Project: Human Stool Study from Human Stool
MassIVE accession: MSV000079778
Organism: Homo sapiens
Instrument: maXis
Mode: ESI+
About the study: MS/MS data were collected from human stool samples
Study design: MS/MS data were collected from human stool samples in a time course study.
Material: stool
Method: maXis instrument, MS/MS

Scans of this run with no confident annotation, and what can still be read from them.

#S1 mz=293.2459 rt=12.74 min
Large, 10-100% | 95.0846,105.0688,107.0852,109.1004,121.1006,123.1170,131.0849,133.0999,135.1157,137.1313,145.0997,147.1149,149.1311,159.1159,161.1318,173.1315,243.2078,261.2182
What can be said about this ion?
Tentatively the lipid FA 18:3 methyl ester (C19H32O2, [M+H]+).
Peaks:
  261.2182: C18H29O+ (loss of CH4O)
  243.2078: C18H27+ (loss of CH6O2)
  161.1318: C12H17+ (loss of C7H16O2)
  159.1159: C12H15+ (loss of C7H18O2)
  149.1311: C11H17+ (loss of C8H16O2)
  147.1149: C11H15+ (loss of C8H18O2)
  145.0997: C11H13+ (loss of C8H20O2)
  137.1313: C10H17+ (loss of C9H16O2)
  135.1157: C10H15+ (loss of C9H18O2)
  133.0999: C10H13+ (loss of C9H20O2)
  131.0849: C10H11+ (loss of C9H22O2)
  123.1170: C9H15+ (loss of C10H18O2)
  121.1006: C9H13+ (loss of C10H20O2)
  109.1004: C8H13+ (loss of C11H20O2)
  107.0852: C8H11+ (loss of C11H22O2)
  105.0688: C8H9+ (loss of C11H24O2)
  95.0846: C7H11+ (loss of C12H22O2)

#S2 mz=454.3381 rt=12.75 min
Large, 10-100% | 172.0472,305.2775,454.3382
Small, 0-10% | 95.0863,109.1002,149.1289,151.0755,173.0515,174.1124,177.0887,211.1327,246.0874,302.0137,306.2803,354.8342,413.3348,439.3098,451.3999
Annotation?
By mass alone: 95.0863 C7H11+. No formula scored well. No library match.

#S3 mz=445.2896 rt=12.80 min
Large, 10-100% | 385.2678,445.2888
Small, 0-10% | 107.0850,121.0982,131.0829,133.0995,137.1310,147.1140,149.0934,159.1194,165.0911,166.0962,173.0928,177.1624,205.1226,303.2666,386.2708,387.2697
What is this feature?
Neutral losses: C2H4O2 to 385.2678. No formula scored well. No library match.

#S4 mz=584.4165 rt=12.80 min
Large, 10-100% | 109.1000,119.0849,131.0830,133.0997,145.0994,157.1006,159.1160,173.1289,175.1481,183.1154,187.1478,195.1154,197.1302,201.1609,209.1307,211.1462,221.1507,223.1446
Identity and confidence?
Tentative formulas, best first: C32H58NO8+, score 0.35. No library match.

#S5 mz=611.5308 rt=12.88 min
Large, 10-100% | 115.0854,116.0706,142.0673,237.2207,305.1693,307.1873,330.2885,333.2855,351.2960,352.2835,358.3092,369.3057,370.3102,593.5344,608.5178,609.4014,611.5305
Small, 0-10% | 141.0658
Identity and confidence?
[M+H]+ of C36H70N2O5; probably NAOrn 15:0/16:0, CCCCCCCCCCCCCCC(=O)OC(CCCCCCCC)CCCCCCC(=O)NC(CCCN)C(=O)O or a near isomer. Likely class: Carboxylic acids and derivatives.
Peaks:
  611.5305: C36H71N2O5+ precursor
  369.3057: C21H41N2O3+
  352.2835: C21H38NO3+
  351.2960: C21H39N2O2+
  307.1873: C18H27O4+
  237.2207: C16H29O+
  141.0658: C6H9N2O2+
  116.0706: C5H10NO2+
  115.0854: C5H11N2O+
Ranked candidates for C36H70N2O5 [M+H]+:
  0.09 CCCCCCCCCCCCCC(=O)OC(CCCCCCCC)CCCCCCCC(=O)NC(CCCN)C(=O)O
  0.07 NAOrn 15:0/16:0, CCCCCCCCCCCCCCC(=O)OC(CCCCCCCC)CCCCCCC(=O)NC(CCCN)C(=O)O
  0.05 5-amino-2-(9-decanoyloxyhenicosanoylamino)pentanoic acid, CCCCCCCCCCCCC(CCCCCCCC(=O)NC(CCCN)C(=O)O)OC(=O)CCCCCCCCC
  0.04 5-amino-2-(9-dodecanoyloxynonadecanoylamino)pentanoic acid, CCCCCCCCCCCC(=O)OC(CCCCCCCCCC)CCCCCCCC(=O)NC(CCCN)C(=O)O
  0.04 5-amino-2-(9-undecanoyloxyicosanoylamino)pentanoic acid, CCCCCCCCCCCC(CCCCCCCC(=O)NC(CCCN)C(=O)O)OC(=O)CCCCCCCCCC
  0.71 something else

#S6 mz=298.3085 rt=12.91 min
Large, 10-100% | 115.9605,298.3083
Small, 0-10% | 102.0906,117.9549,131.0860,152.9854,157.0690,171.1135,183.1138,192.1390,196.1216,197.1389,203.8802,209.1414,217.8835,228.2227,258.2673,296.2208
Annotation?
Tentative composition C19H40NO+. This scan alone may not settle the call.

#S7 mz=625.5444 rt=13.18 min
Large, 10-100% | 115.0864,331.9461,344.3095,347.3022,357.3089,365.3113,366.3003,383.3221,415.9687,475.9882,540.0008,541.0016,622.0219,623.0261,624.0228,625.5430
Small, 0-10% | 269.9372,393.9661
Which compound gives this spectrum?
Composition C37H73N2O5+; not identified further. Some main peaks are unassigned, so the spectrum may be mixed.

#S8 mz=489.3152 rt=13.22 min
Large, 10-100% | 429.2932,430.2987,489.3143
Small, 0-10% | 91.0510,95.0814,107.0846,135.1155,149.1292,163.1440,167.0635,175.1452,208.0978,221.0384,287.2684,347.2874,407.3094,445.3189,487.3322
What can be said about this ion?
Neutral losses: C2H4O2 to 429.2932. Tentative formulas, best first: C24H45N2O8+, score 0.08. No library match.

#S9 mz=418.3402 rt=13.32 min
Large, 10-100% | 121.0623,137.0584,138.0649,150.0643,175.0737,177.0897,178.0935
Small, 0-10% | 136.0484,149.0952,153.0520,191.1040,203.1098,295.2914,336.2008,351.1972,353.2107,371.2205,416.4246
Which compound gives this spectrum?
Tentative formulas, best first: C25H44N3O2+, score 0.13. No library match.

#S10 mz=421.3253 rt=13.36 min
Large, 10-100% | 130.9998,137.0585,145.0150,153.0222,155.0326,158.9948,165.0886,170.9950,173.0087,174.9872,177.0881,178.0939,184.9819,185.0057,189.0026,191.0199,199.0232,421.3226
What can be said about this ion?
No formula scored well. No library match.

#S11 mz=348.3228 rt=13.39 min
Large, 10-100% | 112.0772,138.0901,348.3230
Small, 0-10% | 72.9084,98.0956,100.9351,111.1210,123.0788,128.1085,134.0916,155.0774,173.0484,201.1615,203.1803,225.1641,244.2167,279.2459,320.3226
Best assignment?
Tentative composition C23H42NO+. This scan alone may not settle the call.

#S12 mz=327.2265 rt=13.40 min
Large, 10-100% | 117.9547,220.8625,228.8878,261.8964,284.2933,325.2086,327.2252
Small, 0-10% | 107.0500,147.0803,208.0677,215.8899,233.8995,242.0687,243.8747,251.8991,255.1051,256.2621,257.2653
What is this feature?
No formula scored well. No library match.

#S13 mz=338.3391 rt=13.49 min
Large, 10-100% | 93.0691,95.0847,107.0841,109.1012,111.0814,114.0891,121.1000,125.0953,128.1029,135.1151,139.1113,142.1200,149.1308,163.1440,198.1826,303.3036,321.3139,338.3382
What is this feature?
Ion C22H44NO+, likely [M+H]+ of C22H43NO; structure open. Likely class: Fatty Acyls.
Peaks:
  338.3382: C22H44NO+ precursor
  321.3139: C22H41O+ (loss of NH3)
  303.3036: C22H39+ (loss of H2O + NH3)
  198.1826: C12H24NO+ (loss of C10H20)
  149.1308: C11H17+ (loss of C11H27NO)
  139.1113: C9H15O+ (loss of C13H29N)
  135.1151: C10H15+
  125.0953: C8H13O+
  121.1000: C9H13+
  114.0891: C6H12NO+
  111.0814: C7H11O+
  109.1012: C8H13+
  107.0841: C8H11+
  95.0847: C7H11+
  93.0691: C7H9+

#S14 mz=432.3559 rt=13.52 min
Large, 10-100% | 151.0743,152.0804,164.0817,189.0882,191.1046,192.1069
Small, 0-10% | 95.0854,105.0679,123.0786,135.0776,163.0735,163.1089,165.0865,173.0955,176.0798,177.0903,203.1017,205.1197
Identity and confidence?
Tentative formulas, best first: C26H46N3O2+, score 0.64. The first would be C26H45N3O2 as [M+H]+. Under C26H46N3O2+: fragment formulas: 191.1046 C12H15O2+, 177.0903 C11H13O2+, 176.0798 C9H10N3O+, 164.0817 C8H10N3O+, 151.0743 C9H11O2+. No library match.

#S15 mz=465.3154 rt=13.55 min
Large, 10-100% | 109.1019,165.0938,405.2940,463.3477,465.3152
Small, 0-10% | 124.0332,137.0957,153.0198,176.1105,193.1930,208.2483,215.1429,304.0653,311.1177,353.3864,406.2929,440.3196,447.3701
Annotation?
Neutral losses: C2H4O2 to 405.2940. By mass alone: 109.1019 C8H13+. No formula scored well. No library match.

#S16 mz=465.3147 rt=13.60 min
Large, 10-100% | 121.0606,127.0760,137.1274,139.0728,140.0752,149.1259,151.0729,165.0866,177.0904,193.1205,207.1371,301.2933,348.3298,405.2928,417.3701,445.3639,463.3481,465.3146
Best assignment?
Neutral losses: C2H4O2 to 405.2928. By mass alone: 149.1259 C6H17N2O2+. No formula scored well. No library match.

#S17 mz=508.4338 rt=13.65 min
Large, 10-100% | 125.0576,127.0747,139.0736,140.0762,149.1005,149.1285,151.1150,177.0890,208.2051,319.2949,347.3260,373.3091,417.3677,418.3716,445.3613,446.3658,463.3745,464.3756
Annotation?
Neutral losses: C2H7N to 463.3745, C3H9NO2 to 417.3677. No formula scored well. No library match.

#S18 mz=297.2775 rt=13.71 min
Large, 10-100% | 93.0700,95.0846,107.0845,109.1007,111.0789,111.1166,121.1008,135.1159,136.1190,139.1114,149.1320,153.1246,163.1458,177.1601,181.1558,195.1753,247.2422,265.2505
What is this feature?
Tentatively the lipid FA 18:1 methyl ester (C19H36O2, [M+H]+).
Peaks:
  265.2505: C18H33O+ (loss of CH4O)
  247.2422: C18H31+ (loss of CH6O2)
  195.1753: C13H23O+ (loss of C6H14O)
  181.1558: C12H21O+ (loss of C7H16O)
  163.1458: C12H19+ (loss of C7H18O2)
  149.1320: C11H17+ (loss of C8H20O2)
  139.1114: C9H15O+ (loss of C10H22O)
  135.1159: C10H15+ (loss of C9H22O2)
  121.1008: C9H13+ (loss of C10H24O2)
  111.1166: C8H15+ (loss of C11H22O2)
  111.0789: C7H11O+ (loss of C12H26O)
  109.1007: C8H13+ (loss of C11H24O2)
  107.0845: C8H11+ (loss of C11H26O2)
  95.0846: C7H11+
  93.0700: C7H9+

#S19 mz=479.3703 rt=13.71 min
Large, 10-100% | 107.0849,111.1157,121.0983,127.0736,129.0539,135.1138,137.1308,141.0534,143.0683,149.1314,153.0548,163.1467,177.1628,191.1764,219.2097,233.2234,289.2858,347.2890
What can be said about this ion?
Tentative formulas, best first: C29H51O5+, score 0.67. The first would be C29H50O5 as [M+H]+. Under C29H51O5+: assigned ions: 347.2890 C23H39O2+, 289.2858 C21H37+, 233.2234 C17H29+, 219.2097 C16H27+, 191.1764 C14H23+, 177.1628 C13H21+, 163.1467 C12H19+, 153.0548 C8H9O3+, 149.1314 C11H17+, 143.0683 C7H11O3+, 141.0534 C7H9O3+, 137.1308 C10H17+, 129.0539 C6H9O3+, 127.0736 C7H11O2+, 111.1157 C8H15+, 107.0849 C8H11+. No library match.

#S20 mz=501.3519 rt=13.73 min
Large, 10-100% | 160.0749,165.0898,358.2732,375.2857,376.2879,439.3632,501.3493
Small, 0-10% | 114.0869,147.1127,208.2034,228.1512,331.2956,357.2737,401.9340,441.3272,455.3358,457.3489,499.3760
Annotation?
Tentative formulas, best first: C26H49N2O7+, score 0.12. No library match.

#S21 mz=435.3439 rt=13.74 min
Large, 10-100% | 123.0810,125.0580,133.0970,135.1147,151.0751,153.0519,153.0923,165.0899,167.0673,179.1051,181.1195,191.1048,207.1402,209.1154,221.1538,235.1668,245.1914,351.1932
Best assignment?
No formula scored well. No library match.

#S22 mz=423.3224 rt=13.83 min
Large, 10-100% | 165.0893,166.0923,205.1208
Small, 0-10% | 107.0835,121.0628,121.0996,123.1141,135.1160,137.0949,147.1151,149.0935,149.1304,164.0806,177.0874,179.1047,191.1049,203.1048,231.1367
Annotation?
Tentative composition C29H43O2+. Likely class: Prenol lipids.
Peaks:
  231.1367: C15H19O2+ (loss of C14H24)
  205.1208: C13H17O2+
  203.1048: C13H15O2+
  191.1049: C12H15O2+
  179.1047: C11H15O2+
  165.0893: C10H13O2+
  149.1304: C11H17+
  149.0935: C10H13O+
  147.1151: C11H15+
  137.0949: C9H13O+
  135.1160: C10H15+
  121.0996: C9H13+
  107.0835: C8H11+
Ranked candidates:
  0.07 Vatiquinone, CC(C)=CCCC(C)=CCCC(C)=CCCC(C)(O)CCC1=C(C)C(=O)C(C)=C(C)C1=O as [M+H-H2O]+
  0.06 CC(C=CC1C(C)CCCC1(C)C)=CC=CC1(C)CCc2c(C)c(O)c(C)c(C)c2O1 as [M+H]+
  0.04 CC(C)=CCCC(C)=CCCC(C)=CC=CC1(C)CCc2c(C)c(O)c(C)c(C)c2O1 as [M+H]+ (in silico)
  0.83 something else

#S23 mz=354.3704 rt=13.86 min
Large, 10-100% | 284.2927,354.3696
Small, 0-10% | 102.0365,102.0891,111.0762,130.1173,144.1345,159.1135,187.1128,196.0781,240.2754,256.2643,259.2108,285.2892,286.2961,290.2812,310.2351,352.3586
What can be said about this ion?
Ion C23H48NO+, likely [M+H]+ of C23H47NO; structure open. Likely class: Fatty Acyls.
Peaks:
  354.3696: C23H48NO+ precursor
  284.2927: C18H38NO+ (loss of C5H10)
  256.2643: C16H34NO+ (loss of C7H14)
  102.0891: C5H12NO+
Ranked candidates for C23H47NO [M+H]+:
  0.08 amylamine-C18:0, CCCCCCCCCCCCCCCCCC(=O)NCCCCC
  0.04 N-(3-methylbutyl)octadecanamide, CCCCCCCCCCCCCCCCCC(=O)NCCC(C)C
  0.88 something else

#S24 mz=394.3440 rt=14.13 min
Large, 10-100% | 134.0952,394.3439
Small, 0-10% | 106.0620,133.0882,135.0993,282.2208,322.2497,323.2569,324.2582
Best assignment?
[M+H]+ of C28H43N, probably DODPA, CC(C)(C)CC(C)(C)c1ccc(Nc2ccc(C(C)(C)CC(C)(C)C)cc2)cc1. Likely class: Benzene and substituted derivatives.
Peaks:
  394.3439: C28H44N+ precursor
  322.2497: C23H32N+ (*C(C)(C)c1ccc(Nc2ccc(C(C)(C)CC(C)(C)C)cc2)cc1)
  134.0952: C9H12N+
Ranked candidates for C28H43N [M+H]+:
  0.71 DODPA, CC(C)(C)CC(C)(C)c1ccc(Nc2ccc(C(C)(C)CC(C)(C)C)cc2)cc1
  0.12 CCCCCC(C)(C)c1ccc(Nc2ccc(C(C)(C)CCCCC)cc2)cc1
  0.04 CCC(C)(C)C(C)(C)c1ccc(Nc2ccc(C(C)(C)C(C)(C)CC)cc2)cc1
  0.13 something else

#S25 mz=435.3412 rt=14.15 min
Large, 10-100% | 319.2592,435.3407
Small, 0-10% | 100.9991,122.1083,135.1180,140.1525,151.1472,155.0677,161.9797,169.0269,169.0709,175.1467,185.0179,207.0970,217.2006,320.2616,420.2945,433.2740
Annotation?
By mass alone: 135.1180 C10H15+. Tentative formulas, best first: C22H47N2O6+, score 0.10. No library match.
